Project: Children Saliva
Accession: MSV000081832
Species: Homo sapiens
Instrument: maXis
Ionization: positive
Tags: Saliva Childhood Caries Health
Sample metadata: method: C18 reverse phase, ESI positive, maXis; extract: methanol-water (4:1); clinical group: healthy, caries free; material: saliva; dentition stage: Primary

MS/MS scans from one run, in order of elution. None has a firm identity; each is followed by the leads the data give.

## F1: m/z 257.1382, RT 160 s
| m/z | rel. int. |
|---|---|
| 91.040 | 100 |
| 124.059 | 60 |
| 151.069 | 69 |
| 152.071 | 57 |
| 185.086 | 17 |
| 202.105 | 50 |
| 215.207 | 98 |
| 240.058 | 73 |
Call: Ion formula probably C13H21O5+. This scan alone may not settle the call.

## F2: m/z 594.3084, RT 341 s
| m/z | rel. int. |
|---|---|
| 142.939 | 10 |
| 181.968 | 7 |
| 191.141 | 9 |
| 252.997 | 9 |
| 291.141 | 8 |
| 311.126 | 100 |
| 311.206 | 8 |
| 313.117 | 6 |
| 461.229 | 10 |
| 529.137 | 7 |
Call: Formula candidates: C29H49NNaO8S+, score 0.11. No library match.

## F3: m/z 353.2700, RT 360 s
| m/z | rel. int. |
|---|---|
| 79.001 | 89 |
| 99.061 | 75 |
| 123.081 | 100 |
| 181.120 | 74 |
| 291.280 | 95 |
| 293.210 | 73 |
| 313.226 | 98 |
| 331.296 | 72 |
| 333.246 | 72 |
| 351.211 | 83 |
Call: Ion formula probably C21H37O4+. This ion alone may not settle the call. Some main peaks are unassigned, so the spectrum may be mixed.
